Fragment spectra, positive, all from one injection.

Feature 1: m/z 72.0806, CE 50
mz 42.034 abund 11; mz 44.049 abund 19; mz 53.038 abund 16; mz 55.054 abund 999 [C4H7+ loss of NH3]; mz 56.049 abund 14; mz 57.057 abund 142; mz 72.081 abund 898 [C4H10N+ precursor].
Assignment: The ion is C4H10N+. RT 2.0 min.

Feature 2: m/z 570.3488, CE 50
mz 70.065 abund 559 [C4H8N+]; mz 72.081 abund 595 [C4H10N+]; mz 86.096 abund 999 [C5H12N+]; mz 110.071 abund 217 [C5H8N3+]; mz 111.915 abund 132; mz 149.863 abund 139; mz 155.910 abund 117; mz 231.170 abund 142 [C11H23N2O3+].
Assignment: Tentative composition C27H48N5O8+. RT 2.0 min.

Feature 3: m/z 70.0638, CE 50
mz 41.038 abund 8 [C3H5+ loss of CH3N]; mz 43.054 abund 10 [C3H7+ loss of HCN]; mz 68.049 abund 10; mz 70.065 abund 999 [C4H8N+ precursor].
Assignment: Tentative composition C4H8N+. RT 2.0 min.

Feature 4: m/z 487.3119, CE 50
mz 84.044 abund 372 [C4H6NO+]; mz 85.047 abund 163; mz 86.096 abund 999 [C5H12N+]; mz 87.100 abund 188; mz 132.102 abund 206 [C6H14NO2+]; mz 197.127 abund 190 [C10H17N2O2+]; mz 198.132 abund 189; mz 441.147 abund 156.
Assignment: Likely formula C23H42N4O7 ([M+H]+, ion C23H43N4O7+). The spectrum may be mixed. RT 2.0 min.

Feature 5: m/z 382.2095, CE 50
mz 52.911 abund 314; mz 70.065 abund 630 [C4H8N+]; mz 106.100 abund 314; mz 110.071 abund 999 [C5H8N3+]; mz 146.060 abund 496 [C9H8NO+]; mz 222.974 abund 320.
Assignment: [M+K]+ of C17H33N3O4; a weak lead is Leu-Ile-Val, CCC(C)C(NC(=O)C(N)CC(C)C)C(=O)NC(C(=O)O)C(C)C or something close to it. This ion alone may not settle the call. RT 2.0 min.

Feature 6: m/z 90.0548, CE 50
mz 40.762 abund 22; mz 44.049 abund 999 [C2H6N+ loss of CH2O2]; mz 46.685 abund 22; mz 46.821 abund 22; mz 65.902 abund 21; mz 72.688 abund 21; mz 74.187 abund 23; mz 90.055 abund 36 [C3H8NO2+ precursor].
Assignment: The ion is C3H8NO2+. This scan alone may not settle the call. RT 2.0 min.
Chance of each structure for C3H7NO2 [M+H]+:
Alanine, CC(N)C(=O)O: 0.10
Sarcosine, CNCC(=O)O: 0.03
other: 0.87

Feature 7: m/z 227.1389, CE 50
mz 69.070 abund 99 [C5H9+ loss of C6H10N2O3]; mz 70.065 abund 130 [C4H8N+ loss of C7H11NO3]; mz 84.044 abund 26; mz 86.096 abund 999 [C5H12N+ loss of C6H7NO3]; mz 181.097 abund 12.
Assignment: Likely formula C11H18N2O3 ([M+H]+, ion C11H19N2O3+). Likely class: Carboxylic acids and derivatives. The spectrum may be mixed. RT 2.0 min.
Chance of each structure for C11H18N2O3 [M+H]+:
CC(C)CC1N=C(O)C2CCC(O)N2C1=O: 0.10
other: 0.90

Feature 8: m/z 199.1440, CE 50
mz 55.054 abund 21; mz 69.070 abund 146 [C5H9+ loss of C5H10N2O2]; mz 70.065 abund 22; mz 72.081 abund 166 [C4H10N+ loss of C6H9NO2]; mz 86.096 abund 999 [C5H12N+ loss of C5H7NO2]; mz 153.138 abund 16.
Assignment: Likely formula C10H18N2O2 ([M+H]+, ion C10H19N2O2+). Likely class: Carboxylic acids and derivatives. The spectrum may be mixed. RT 2.0 min.
Chance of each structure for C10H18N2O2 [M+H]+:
6-butan-2-yl-3,3-dimethylpiperazine-2,5-dione, CCC(C)C1NC(=O)C(C)(C)NC1=O: 0.06
CCC(C)C(N)C(=O)N1CCCC1=O (in silico): 0.06
3,3,6-triethylpiperazine-2,5-dione, CCC1NC(=O)C(CC)(CC)NC1=O: 0.05
3-butan-2-yl-6-ethylpiperazine-2,5-dione, CCC1NC(=O)C(C(C)CC)NC1=O (in silico): 0.05
3,3-diethyl-6,6-dimethylpiperazine-2,5-dione, CCC1(CC)NC(=O)C(C)(C)NC1=O: 0.04
other: 0.74

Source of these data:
Source: Escherichia coli
Mass spectrometer: Thermo Orbitrap Exploris 240
Material: culture supernatant
Strain: clinical isolate
Treatment: untreated growth control
Time: 4 h
Project: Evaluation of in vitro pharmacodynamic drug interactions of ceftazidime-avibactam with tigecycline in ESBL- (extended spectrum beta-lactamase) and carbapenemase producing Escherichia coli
